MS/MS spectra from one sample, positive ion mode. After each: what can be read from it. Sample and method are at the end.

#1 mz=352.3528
352.3521|999 "C23H46NO+ precursor";100.0748|174 "C5H10NO+";83.0735|67;310.3406|27;320.3312|26 "C22H42N+ (loss of CH4O)";101.0774|20;278.2875|18;96.0785|16 "C6H10N+"
What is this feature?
Best ion formula, uncertain: C23H46NO+. Retention 9.9 min.

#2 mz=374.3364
150.0891|999 "C9H12NO+";374.3368|915 "C25H44NO+ precursor";132.0788|168 "C9H10N+";151.0918|86;133.0746|51;105.0684|47 "C8H9+"
Which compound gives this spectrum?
Best ion formula, uncertain: C25H44NO+. Retention 10.0 min.

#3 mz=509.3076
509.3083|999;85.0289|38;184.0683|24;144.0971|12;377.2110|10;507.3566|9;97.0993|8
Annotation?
Best ion formula, uncertain: C30H47NaO3P+. This ion alone may not settle the call. Retention 10.0 min.

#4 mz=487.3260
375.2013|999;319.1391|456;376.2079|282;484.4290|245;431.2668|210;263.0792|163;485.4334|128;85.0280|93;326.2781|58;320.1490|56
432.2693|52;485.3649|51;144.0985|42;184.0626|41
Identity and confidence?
Best ion formula, uncertain: C30H48O3P+. A better scan would help confirm this. Much of the strong signal is not assigned to this ion. Retention 10.0 min.

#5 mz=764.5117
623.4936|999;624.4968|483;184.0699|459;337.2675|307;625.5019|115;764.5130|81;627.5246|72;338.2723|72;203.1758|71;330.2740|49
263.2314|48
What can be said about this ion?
Ion formula C43H75NO8P+; adduct and structure open. Likely class: Glycerophospholipids. A better scan would help confirm this. Retention 10.5 min.

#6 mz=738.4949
184.0704|999 "C5H15NO4P+";597.4785|895;598.4804|461;313.2675|306;736.4783|280;595.4595|269;736.8010|192;361.2686|169 "C23H37O3+";164.0040|165;596.4648|165
693.4371|155 "C39H66O8P+ (loss of C2H7N)";573.4760|141;599.4908|110;735.5251|103;738.4960|95 "C41H73NO8P+ precursor";120.9641|92;574.4858|91;185.0724|91;694.4384|80 "C38H65NO8P+ (loss of C3H8)";328.2580|62
145.0991|60 "C11H13+";378.2674|58
Which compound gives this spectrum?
Best ion formula, uncertain: C41H73NO8P+. A better scan would help confirm this. Retention 10.6 min.

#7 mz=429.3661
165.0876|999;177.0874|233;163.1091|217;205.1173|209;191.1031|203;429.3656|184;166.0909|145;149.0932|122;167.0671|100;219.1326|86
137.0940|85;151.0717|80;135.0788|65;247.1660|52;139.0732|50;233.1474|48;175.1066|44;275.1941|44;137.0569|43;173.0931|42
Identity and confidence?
Formula candidates: C24H49N2O4+ (score 0.37, explains 87%). Retention 10.7 min.

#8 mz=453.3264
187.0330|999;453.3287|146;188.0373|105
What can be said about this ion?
Best ion formula, uncertain: C28H46NaO3+. This ion alone may not settle the call. Much of the strong signal is not assigned to this ion. Retention 10.7 min.

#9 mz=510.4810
236.2336|999 "C16H30N+";264.2645|424 "C18H34N+";237.2363|170;254.2428|151;224.2333|117;265.2679|92;282.2739|66;252.2649|56 "C17H34N+"
What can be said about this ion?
Tentatively the lipid Cer 32:1;O2 (C32H63NO3, [M+H]+). A better scan would help confirm this. Retention 10.8 min.

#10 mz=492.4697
236.2343|999 "C16H30N+";264.2641|538 "C18H34N+";237.2375|205;224.2355|135 "C15H30N+";265.2677|130;254.2432|119;478.4943|66;255.2492|65;256.2603|65 "C16H34NO+";282.2733|64
252.2635|46;264.2355|44
Annotation?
Best ion formula, uncertain: C32H62NO2+. This ion alone may not settle the call. Retention 10.8 min.

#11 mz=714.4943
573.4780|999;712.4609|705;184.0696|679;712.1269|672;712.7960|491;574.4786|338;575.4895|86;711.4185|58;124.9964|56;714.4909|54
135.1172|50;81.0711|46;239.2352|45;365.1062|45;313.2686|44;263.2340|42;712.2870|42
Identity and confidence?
Best ion formula, uncertain: C39H73NO8P+. A better scan would help confirm this. Retention 10.9 min.

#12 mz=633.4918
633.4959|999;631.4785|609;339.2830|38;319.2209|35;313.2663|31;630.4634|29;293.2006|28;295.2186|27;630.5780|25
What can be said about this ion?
Best ion formula, uncertain: C37H68NaO6+. The selected precursor is its M+2 isotope peak. Retention 11.0 min.

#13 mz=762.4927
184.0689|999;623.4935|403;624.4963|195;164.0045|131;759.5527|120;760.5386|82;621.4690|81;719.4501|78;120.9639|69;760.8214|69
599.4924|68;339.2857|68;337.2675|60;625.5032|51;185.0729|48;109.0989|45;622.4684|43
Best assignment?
Best ion formula, uncertain: C41H74NNaO8P+. Likely class: Glycerophospholipids. Retention 11.0 min.

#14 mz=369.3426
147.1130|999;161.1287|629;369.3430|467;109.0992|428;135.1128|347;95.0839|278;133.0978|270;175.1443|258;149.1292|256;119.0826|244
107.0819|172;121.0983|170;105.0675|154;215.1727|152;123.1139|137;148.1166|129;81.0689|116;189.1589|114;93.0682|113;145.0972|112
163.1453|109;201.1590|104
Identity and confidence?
Formula candidates: C22H45N2O2+ (score 0.15, explains 89%). Retention 11.1 min.

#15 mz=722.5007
359.2518|999;361.2650|404;364.2523|270;360.2549|245;719.5305|187;279.2645|154 "C19H35O+";581.4825|139;362.2749|121;119.0835|96 "C9H11+";266.2767|88
720.5345|88;362.2424|81;328.2605|79 "C22H34NO+";582.4833|78;184.0704|71 "C5H15NO4P+";121.0999|69 "C9H13+";201.1632|68 "C15H21+";720.4877|58;149.1273|57;280.2675|56
135.1134|55;129.0518|53
What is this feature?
Best ion formula, uncertain: C41H73NO7P+. A better scan would help confirm this. Retention 11.3 min.

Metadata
Source given for the study: food metagenome
Instrument: maXis
Run details: setting: solid material, frozen; extract: ethanol-water (19:1); material: Beef_shortribs_cooked_NS_as_to_fat_eaten; method: C18 reverse phase UHPLC, ESI positive, Bruker maXis impact HD
Project: GFOP - Food - Beverage - Data set 1
